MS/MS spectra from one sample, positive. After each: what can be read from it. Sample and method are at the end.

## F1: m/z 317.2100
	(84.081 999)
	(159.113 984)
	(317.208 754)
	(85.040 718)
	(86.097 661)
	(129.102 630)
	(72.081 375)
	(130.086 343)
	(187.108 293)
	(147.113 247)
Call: Low-mass fragments fit 86.097 C5H12N+, 85.040 C3H5N2O+, 84.081 C5H10N+, 72.081 C4H10N+. Commonly read as 86.097 (leucine or isoleucine immonium), 84.081 (lysine or pipecolate immonium), though other structures fit. No confident formula. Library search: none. RT = 112 s

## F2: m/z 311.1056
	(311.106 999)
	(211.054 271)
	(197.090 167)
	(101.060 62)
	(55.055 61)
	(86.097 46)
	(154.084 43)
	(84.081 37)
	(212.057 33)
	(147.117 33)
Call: Low-mass fragments fit 147.117 C11H15+, 86.097 C5H12N+, 84.081 C5H10N+, 55.055 C4H7+. Commonly read as 86.097 (leucine or isoleucine immonium), though other structures fit. No confident formula. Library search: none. RT = 110 s

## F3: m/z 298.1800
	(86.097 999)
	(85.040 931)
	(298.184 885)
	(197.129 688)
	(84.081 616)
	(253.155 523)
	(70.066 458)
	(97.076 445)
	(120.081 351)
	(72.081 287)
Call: Tentative composition C19H24NO2+. RT = 108 s

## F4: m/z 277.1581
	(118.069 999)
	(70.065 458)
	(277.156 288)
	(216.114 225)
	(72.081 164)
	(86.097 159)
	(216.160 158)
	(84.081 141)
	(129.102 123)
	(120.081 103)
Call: Peaks explained: 216.160 C11H22NO3+, 118.069 C5H12NS+, 86.097 C5H12N+, 84.081 C5H10N+, 72.081 C4H10N+, 70.065 C4H8N+. Tentative composition C12H25N2O3S+. Class: Carboxylic acids and derivatives. Confidence 0.70. RT = 112 s

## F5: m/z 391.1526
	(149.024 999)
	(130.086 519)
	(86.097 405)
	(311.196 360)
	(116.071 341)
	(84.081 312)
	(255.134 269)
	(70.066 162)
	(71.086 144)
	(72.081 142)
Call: Precursor loses SO3 to 311.196. Low-mass fragments fit 116.071 C5H10NO2+, 86.097 C5H12N+, 84.081 C5H10N+, 72.081 C4H10N+, 71.086 C5H11+, 70.066 C4H8N+. Commonly read as 86.097 (leucine or isoleucine immonium), 84.081 (lysine or pipecolate immonium), 70.066 (proline immonium), though other structures fit. Ranked ion formulas (unconfirmed): C16H27N2O7S+ (score 0.11, explains 97%). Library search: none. RT = 109 s

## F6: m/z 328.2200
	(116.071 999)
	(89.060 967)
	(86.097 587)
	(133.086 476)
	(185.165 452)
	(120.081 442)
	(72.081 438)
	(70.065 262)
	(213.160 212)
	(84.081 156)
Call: Low-mass fragments fit 120.081 C8H10N+, 116.071 C5H10NO2+, 89.060 C4H9O2+, 86.097 C5H12N+, 84.081 C5H10N+, 72.081 C4H10N+, 70.065 C4H8N+. Commonly read as 120.081 (phenylalanine immonium), 89.060 (polyethylene glycol unit), 86.097 (leucine or isoleucine immonium), though other structures fit. No confident formula. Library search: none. RT = 111 s

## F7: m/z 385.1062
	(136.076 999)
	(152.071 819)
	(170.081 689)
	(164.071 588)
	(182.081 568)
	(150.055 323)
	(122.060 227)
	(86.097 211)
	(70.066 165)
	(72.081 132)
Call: Low-mass fragments fit 86.097 C5H12N+, 72.081 C4H10N+, 70.066 C4H8N+. Commonly read as 86.097 (leucine or isoleucine immonium), 70.066 (proline immonium), though other structures fit. Ranked ion formulas (unconfirmed): C16H21N2O7S+ (score 0.35, explains 97%). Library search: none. RT = 112 s

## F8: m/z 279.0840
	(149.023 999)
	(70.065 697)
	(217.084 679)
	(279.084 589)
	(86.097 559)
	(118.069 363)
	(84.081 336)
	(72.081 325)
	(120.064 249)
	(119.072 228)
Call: Low-mass fragments fit 86.097 C5H12N+, 84.081 C5H10N+, 72.081 C4H10N+, 70.065 C4H8N+. Commonly read as 86.097 (leucine or isoleucine immonium), 84.081 (lysine or pipecolate immonium), 70.065 (proline immonium), though other structures fit. Ranked ion formulas (unconfirmed): C10H19N2O3S2+ (score 0.11, explains 76%). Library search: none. RT = 109 s

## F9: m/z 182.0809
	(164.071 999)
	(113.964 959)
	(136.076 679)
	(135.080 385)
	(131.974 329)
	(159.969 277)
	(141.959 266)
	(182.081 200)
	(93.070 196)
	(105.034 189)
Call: Precursor loses H2O to 164.071, CH2O2 to 136.076. Likely formula C9H11NO3 ([M+H]+, ion C9H12NO3+). RT = 107 s

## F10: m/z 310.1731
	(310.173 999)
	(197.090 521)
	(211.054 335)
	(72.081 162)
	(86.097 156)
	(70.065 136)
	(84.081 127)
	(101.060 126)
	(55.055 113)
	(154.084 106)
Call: Tentative composition C13H25N3NaO4+. Confidence 0.60. RT = 111 s

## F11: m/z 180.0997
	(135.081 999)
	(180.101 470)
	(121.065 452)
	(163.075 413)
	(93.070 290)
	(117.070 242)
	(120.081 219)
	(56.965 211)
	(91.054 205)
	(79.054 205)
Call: No confident formula. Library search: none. RT = 109 s

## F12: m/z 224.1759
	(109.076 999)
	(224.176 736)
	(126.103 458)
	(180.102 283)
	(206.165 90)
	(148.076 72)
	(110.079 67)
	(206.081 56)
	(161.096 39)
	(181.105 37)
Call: Likely formula C12H21N3O ([M+H]+, ion C12H22N3O+). A better scan would help confirm this. Confidence 0.90. RT = 112 s

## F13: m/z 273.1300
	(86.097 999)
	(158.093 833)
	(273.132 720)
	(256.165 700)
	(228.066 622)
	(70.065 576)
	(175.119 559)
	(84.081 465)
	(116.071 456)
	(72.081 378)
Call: Low-mass fragments fit 72.081 C4H10N+, 70.065 C4H8N+. Commonly read as 70.065 (proline immonium), though other structures fit. No confident formula. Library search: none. RT = 109 s

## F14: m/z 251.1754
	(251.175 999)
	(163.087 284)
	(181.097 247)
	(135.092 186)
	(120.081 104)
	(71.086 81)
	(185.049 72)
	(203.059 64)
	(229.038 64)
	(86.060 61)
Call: Likely formula C14H22N2O2 ([M+H]+, ion C14H23N2O2+). Confidence 0.84. RT = 112 s

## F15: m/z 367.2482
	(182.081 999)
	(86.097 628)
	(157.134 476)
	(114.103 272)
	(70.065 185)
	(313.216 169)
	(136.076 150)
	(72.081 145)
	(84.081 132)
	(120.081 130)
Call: Precursor loses 3 H2O to 313.216. Low-mass fragments fit 120.081 C8H10N+, 86.097 C5H12N+, 84.081 C5H10N+, 72.081 C4H10N+, 70.065 C4H8N+. Commonly read as 86.097 (leucine or isoleucine immonium), 70.065 (proline immonium), though other structures fit. No confident formula. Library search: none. RT = 110 s

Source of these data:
Sample origin: Rattus norvegicus
Instrument: Q Exactive
Sample metadata: material: feces
Title: ONR RatStudy
